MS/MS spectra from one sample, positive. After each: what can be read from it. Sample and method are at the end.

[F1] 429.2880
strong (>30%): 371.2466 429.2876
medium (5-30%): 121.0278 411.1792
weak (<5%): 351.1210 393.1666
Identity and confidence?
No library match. Formula candidates: C29H37N2O+ 0.52. Top candidate: [M+H]+ of C29H36N2O. It comes off at 7.3 min.

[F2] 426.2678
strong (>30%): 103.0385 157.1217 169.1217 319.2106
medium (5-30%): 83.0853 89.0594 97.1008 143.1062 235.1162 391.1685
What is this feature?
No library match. Formula candidates: C19H40NO9+ 0.62. Top candidate: [M+NH4]+ of C19H36O9. If C19H40NO9+: peaks explained: 319.2106 C16H31O6+, 235.1162 C10H19O6+, 169.1217 C10H17O2+, 157.1217 C9H17O2+, 143.1062 C8H15O2+, 103.0385 C4H7O3+, 97.1008 C7H13+, 89.0594 C4H9O2+, 83.0853 C6H11+. It comes off at 7.4 min.

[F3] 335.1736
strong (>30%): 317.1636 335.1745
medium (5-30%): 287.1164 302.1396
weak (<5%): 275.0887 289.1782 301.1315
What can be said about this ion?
C21H23N2O2+; most likely C21H22N2O2 as [M+H]+. No structure assigned. Estimated probability 0.81. It comes off at 7.5 min.
Assigned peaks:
m/z 287.1164 C19H15N2O+ loss of C2H8O
m/z 317.1636 C21H21N2O+ loss of H2O
m/z 335.1745 precursor

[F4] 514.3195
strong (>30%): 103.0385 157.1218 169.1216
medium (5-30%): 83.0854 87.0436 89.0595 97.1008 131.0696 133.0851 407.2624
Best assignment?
Ion formula probably C23H48NO11+. Estimated probability 0.79. It comes off at 7.5 min.
Structure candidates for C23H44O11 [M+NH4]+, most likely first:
CCCCCCC(=O)OCCOCCOCCOCCOCCOCCOCCOCC(=O)O, p=13%
CCOC(=O)CCOCCOCCOCCOCCOCCOCCOCC(=O)OC(C)(C)C, p=4%
C=CCOCCOCCOCCOCCOCCOCCOCCOCCOCCC(=O)OC, p=3%
not listed, p=80%
Assigned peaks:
m/z 83.0854 C6H11+
m/z 87.0436 C4H7O2+
m/z 89.0595 C4H9O2+
m/z 97.1008 C7H13+
m/z 103.0385 C4H7O3+
m/z 131.0696 C6H11O3+
m/z 133.0851 C6H13O3+
m/z 157.1218 C9H17O2+
m/z 169.1216 C10H17O2+
m/z 407.2624 C20H39O8+

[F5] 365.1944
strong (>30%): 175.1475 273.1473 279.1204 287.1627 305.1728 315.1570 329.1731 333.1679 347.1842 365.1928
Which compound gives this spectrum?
Composition C20H29O6+; not identified further. Estimated probability 0.99. It comes off at 7.6 min.
Assigned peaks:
m/z 175.1475 C13H19+
m/z 273.1473 C17H21O3+ loss of C3H8O3
m/z 287.1627 C18H23O3+ loss of C2H6O3
m/z 305.1728 C18H25O4+ loss of C2H4O2
m/z 315.1570 C19H23O4+ loss of CH6O2
m/z 329.1731 C20H25O4+ loss of 2 H2O
m/z 333.1679 C19H25O5+ loss of CH4O
m/z 347.1842 C20H27O5+ loss of H2O
m/z 365.1928 precursor

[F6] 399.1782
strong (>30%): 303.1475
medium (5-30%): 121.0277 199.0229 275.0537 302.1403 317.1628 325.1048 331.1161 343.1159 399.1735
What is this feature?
Composition C23H27O6+; not identified further. This ion alone may not settle the call. It comes off at 7.9 min.

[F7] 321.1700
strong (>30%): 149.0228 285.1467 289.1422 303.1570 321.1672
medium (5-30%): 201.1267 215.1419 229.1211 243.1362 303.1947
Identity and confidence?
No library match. Formula: undetermined. It comes off at 8.0 min.

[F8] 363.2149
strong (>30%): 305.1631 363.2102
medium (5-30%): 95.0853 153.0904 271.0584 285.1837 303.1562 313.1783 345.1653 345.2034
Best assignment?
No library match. Formula: undetermined. By mass alone: 95.0853 C7H11+. It comes off at 8.0 min.

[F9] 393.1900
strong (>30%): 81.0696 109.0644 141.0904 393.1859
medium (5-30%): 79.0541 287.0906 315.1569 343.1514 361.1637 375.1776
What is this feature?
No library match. Formula candidates: C21H29O7+ 0.57; C22H25N4O3+ 0.37. Top candidate: [M+H]+ of C21H28O7. If C21H29O7+: peaks explained: 375.1776 C21H27O6+, 361.1637 C20H25O6+, 343.1514 C20H23O5+, 315.1569 C19H23O4+, 141.0904 C8H13O2+, 109.0644 C7H9O+, 81.0696 C6H9+, 79.0541 C6H7+. Mass differences fit CH4O to 361.1637. It comes off at 8.1 min.

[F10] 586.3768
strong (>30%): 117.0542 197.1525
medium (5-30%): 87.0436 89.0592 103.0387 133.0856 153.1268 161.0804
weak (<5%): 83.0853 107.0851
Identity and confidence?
Ion formula probably C27H56NO12+. Class: Carboxylic acids and derivatives. Estimated probability 0.79. It comes off at 8.3 min.
Assigned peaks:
m/z 83.0853 C6H11+
m/z 87.0436 C4H7O2+
m/z 89.0592 C4H9O2+
m/z 103.0387 C4H7O3+
m/z 117.0542 C5H9O3+
m/z 133.0856 C6H13O3+
m/z 153.1268 C10H17O+
m/z 161.0804 C7H13O4+
m/z 197.1525 C12H21O2+

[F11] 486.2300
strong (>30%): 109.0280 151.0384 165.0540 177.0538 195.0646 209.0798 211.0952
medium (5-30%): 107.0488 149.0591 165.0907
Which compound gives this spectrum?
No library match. Formula candidates: C23H36NO10+ 0.43. By mass alone: 165.0907 C10H13O2+, 109.0280 C6H5O2+, 107.0488 C7H7O+. It comes off at 8.3 min.

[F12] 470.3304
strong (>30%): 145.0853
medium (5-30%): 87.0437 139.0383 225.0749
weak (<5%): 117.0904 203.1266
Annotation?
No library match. Formula candidates: C22H48NO9+ 0.66. Top candidate: [M+NH4]+ of C22H44O9. If C22H48NO9+: peaks explained: 225.0749 C11H13O5+, 203.1266 C10H19O4+, 145.0853 C7H13O3+, 139.0383 C7H7O3+, 117.0904 C6H13O2+, 87.0437 C4H7O2+. It comes off at 8.4 min.

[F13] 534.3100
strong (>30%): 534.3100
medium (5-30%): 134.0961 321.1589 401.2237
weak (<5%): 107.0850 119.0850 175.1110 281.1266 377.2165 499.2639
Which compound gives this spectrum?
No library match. Formula: undetermined. By mass alone: 134.0961 C9H12N+, 119.0850 C9H11+, 107.0850 C8H11+. It comes off at 8.6 min.

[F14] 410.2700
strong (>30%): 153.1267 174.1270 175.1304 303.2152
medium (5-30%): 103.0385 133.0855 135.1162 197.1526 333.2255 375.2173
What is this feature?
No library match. Formula: undetermined. By mass alone: 174.1270 C12H16N+, 153.1267 C10H17O+, 135.1162 C10H15+, 133.0855 C6H13O3+, 103.0385 C4H7O3+. It comes off at 8.7 min.

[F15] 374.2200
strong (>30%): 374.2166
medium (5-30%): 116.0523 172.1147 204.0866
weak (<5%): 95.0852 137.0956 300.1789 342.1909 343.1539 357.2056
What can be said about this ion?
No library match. Formula: undetermined. By mass alone: 137.0956 C9H13O+, 95.0852 C7H11+. It comes off at 8.8 min.

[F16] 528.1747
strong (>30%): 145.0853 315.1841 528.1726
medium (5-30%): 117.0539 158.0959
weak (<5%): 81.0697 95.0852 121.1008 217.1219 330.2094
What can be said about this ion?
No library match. Formula: undetermined. By mass alone: 158.0959 C11H12N+, 145.0853 C7H13O3+, 121.1008 C9H13+, 117.0539 C5H9O3+. It comes off at 8.8 min.

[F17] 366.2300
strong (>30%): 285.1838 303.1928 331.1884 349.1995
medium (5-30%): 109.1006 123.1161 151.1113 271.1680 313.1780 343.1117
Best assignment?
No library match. Formula: undetermined. By mass alone: 151.1113 C10H15O+, 123.1161 C9H15+, 109.1006 C8H13+. It comes off at 8.9 min.

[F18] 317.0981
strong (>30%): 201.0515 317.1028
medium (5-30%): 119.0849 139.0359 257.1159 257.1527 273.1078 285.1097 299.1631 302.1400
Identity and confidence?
Ion formula probably C15H18NaO6+. Estimated probability 0.79. It comes off at 9.0 min.
Assigned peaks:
m/z 119.0849 C9H11+
m/z 139.0359 C5H8NaO3+
m/z 201.0515 C10H10NaO3+
m/z 273.1078 C14H18NaO4+ loss of CO2

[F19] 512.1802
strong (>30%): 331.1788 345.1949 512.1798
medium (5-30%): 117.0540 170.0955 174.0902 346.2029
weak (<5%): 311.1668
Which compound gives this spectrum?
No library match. Formula: undetermined. By mass alone: 170.0955 C12H12N+, 117.0540 C5H9O3+. It comes off at 9.0 min.

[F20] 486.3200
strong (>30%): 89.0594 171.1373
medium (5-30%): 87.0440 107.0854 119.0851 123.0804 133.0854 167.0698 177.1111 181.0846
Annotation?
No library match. Formula: undetermined. By mass alone: 171.1373 C10H19O2+, 167.0698 C9H11O3+, 133.0854 C6H13O3+, 123.0804 C8H11O+, 119.0851 C9H11+, 107.0854 C8H11+, 89.0594 C4H9O2+, 87.0440 C4H7O2+. It comes off at 9.1 min.

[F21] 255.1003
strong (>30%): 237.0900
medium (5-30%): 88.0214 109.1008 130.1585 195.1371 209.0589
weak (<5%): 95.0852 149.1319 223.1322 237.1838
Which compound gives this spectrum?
C16H15O3+; most likely C16H14O3 as [M+H]+. No structure assigned. Estimated probability 0.89. It comes off at 9.1 min.
Assigned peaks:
m/z 209.0589 C14H9O2+ loss of C2H6O
m/z 237.0900 C16H13O2+ loss of H2O

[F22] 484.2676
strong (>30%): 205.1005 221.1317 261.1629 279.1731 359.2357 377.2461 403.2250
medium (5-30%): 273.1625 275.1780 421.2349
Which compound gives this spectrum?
C28H38NO6+; most likely C28H34O6 as [M+NH4]+. No structure assigned. Estimated probability 0.81. It comes off at 9.4 min.
Assigned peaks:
m/z 205.1005 C16H13+
m/z 221.1317 C17H17+
m/z 261.1629 C20H21+
m/z 273.1625 C21H21+
m/z 275.1780 C21H23+
m/z 279.1731 C20H23O+
m/z 359.2357 C26H31O+
m/z 377.2461 C26H33O2+
m/z 403.2250 C27H31O3+ loss of CH7NO3
m/z 421.2349 C27H33O4+ loss of CH5NO2

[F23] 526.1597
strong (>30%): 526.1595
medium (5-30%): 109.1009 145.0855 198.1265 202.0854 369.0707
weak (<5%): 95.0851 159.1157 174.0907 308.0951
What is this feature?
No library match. Formula candidates: C27H29NO8P+ 0.18. By mass alone: 159.1157 C12H15+, 145.0855 C7H13O3+, 109.1009 C8H13+, 95.0851 C7H11+. It comes off at 9.4 min.

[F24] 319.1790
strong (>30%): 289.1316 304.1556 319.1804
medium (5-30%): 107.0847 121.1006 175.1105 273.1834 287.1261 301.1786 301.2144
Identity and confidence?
C21H23N2O+; most likely C21H22N2O as [M+H]+. No structure assigned. Estimated probability 0.78. It comes off at 9.5 min.
Assigned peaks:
m/z 107.0847 C8H11+
m/z 121.1006 C9H13+
m/z 175.1105 C12H15O+
m/z 289.1316 C19H17N2O+ loss of C2H6
m/z 304.1556 C20H20N2O+•
m/z 319.1804 precursor

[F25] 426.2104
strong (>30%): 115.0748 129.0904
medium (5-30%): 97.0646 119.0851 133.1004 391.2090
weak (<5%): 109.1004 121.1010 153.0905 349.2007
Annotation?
C21H32NO8+; most likely C21H28O8 as [M+NH4]+. No structure assigned. This ion alone may not settle the call. Estimated probability 0.81. It comes off at 9.6 min.
Assigned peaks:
m/z 97.0646 C6H9O+
m/z 109.1004 C8H13+
m/z 115.0748 C6H11O2+
m/z 119.0851 C9H11+
m/z 121.1010 C9H13+
m/z 129.0904 C7H13O2+
m/z 133.1004 C10H13+
m/z 153.0905 C9H13O2+
m/z 349.2007 C20H29O5+ loss of CH3NO3

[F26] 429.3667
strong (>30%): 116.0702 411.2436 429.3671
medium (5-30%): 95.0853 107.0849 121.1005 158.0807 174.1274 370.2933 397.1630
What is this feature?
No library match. Formula: undetermined. Mass differences fit C3H9N to 370.2933. By mass alone: 174.1274 C12H16N+, 158.0807 C7H12NO3+, 121.1005 C9H13+, 116.0702 C5H10NO2+, 107.0849 C8H11+, 95.0853 C7H11+. It comes off at 9.6 min.

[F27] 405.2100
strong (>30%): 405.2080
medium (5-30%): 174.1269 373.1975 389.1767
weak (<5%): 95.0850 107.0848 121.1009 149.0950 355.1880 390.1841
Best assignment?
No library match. Formula: undetermined. By mass alone: 174.1269 C12H16N+, 121.1009 C9H13+, 107.0848 C8H11+, 95.0850 C7H11+. It comes off at 9.7 min.

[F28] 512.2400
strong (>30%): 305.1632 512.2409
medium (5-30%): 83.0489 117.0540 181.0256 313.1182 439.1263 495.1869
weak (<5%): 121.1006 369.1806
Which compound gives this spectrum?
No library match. Formula: undetermined. By mass alone: 117.0540 C5H9O3+, 83.0489 C5H7O+. It comes off at 9.7 min.

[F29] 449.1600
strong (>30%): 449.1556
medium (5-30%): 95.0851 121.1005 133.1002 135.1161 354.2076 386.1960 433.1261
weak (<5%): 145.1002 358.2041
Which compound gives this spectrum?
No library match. Formula candidates: C26H26ClN2O3+ 0.18. By mass alone: 145.1002 C11H13+, 135.1161 C10H15+, 133.1002 C10H13+, 121.1005 C9H13+, 95.0851 C7H11+. It comes off at 9.8 min.

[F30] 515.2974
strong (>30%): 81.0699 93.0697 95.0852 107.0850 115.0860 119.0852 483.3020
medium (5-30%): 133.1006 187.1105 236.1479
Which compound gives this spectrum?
Ion formula probably C30H43O7+. Estimated probability 0.67. It comes off at 9.9 min.
Assigned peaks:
m/z 81.0699 C6H9+
m/z 93.0697 C7H9+
m/z 95.0852 C7H11+
m/z 107.0850 C8H11+
m/z 119.0852 C9H11+
m/z 133.1006 C10H13+
m/z 187.1105 C13H15O+

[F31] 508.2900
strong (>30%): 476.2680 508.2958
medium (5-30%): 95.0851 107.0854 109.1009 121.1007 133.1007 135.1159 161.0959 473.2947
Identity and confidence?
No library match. Formula: undetermined. By mass alone: 135.1159 C10H15+, 133.1007 C10H13+, 121.1007 C9H13+, 109.1009 C8H13+, 107.0854 C8H11+, 95.0851 C7H11+. It comes off at 9.9 min.

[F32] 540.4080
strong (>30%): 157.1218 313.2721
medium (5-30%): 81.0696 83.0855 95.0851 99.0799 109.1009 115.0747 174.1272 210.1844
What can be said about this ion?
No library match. Formula: undetermined. By mass alone: 174.1272 C12H16N+, 157.1218 C9H17O2+, 115.0747 C6H11O2+, 109.1009 C8H13+, 99.0799 C6H11O+, 95.0851 C7H11+, 83.0855 C6H11+, 81.0696 C6H9+. It comes off at 10.0 min.

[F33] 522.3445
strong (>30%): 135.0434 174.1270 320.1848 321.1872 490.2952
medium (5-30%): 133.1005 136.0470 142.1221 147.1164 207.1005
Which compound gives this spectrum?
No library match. Formula: undetermined. By mass alone: 174.1270 C12H16N+, 147.1164 C11H15+, 142.1221 C8H16NO+, 133.1005 C10H13+. It comes off at 10.0 min.

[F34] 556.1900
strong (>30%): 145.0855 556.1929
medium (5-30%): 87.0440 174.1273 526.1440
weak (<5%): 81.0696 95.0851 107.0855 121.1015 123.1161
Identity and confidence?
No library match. Formula candidates: C27H30N3O10+ 0.24. By mass alone: 174.1273 C12H16N+, 145.0855 C7H13O3+, 123.1161 C9H15+, 107.0855 C8H11+, 95.0851 C7H11+, 87.0440 C4H7O2+, 81.0696 C6H9+. It comes off at 10.0 min.

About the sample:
Source given for the study: environmental samples
Acquired on: Q Exactive
Extract: solid phase extraction (PPL), methanol
Material: soil dissolved organic matter
Method: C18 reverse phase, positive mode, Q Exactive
Data set: Soil DOM
